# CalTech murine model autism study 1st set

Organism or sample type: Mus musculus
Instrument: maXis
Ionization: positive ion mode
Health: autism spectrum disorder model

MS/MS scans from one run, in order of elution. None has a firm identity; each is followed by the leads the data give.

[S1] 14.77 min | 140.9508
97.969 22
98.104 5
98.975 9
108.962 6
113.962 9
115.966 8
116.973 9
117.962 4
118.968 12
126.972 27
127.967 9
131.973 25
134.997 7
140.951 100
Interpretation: Reads as inorganic or metal-containing ion.

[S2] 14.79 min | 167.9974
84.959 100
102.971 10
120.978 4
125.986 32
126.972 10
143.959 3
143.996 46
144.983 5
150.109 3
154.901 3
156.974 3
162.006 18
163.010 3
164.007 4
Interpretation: Reads as inorganic or metal-containing ion.

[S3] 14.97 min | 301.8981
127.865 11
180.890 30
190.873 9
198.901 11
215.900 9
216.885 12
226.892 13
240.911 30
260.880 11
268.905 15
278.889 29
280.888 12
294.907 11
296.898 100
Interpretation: Reads as inorganic or metal-containing ion.

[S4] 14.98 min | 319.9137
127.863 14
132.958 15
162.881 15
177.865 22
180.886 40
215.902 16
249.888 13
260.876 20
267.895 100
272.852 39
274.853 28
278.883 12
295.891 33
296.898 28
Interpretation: Reads as inorganic or metal-containing ion.

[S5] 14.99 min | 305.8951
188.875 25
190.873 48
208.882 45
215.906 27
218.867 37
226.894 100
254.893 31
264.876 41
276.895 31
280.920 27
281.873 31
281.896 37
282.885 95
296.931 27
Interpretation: Reads as inorganic or metal-containing ion.

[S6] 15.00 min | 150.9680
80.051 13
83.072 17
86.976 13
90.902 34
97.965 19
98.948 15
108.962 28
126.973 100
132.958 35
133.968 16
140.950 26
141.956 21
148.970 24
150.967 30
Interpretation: Reads as inorganic or metal-containing ion.

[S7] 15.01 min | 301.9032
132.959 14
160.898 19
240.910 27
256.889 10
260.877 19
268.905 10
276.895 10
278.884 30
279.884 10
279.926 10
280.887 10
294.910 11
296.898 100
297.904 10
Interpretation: Reads as inorganic or metal-containing ion.

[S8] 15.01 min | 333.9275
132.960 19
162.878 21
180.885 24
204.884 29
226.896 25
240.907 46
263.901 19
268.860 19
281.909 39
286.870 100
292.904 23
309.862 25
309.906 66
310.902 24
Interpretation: Reads as inorganic or metal-containing ion.

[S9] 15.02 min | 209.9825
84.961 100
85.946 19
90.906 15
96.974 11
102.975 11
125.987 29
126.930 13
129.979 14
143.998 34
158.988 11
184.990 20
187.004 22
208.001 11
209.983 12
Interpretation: Reads as inorganic or metal-containing ion.
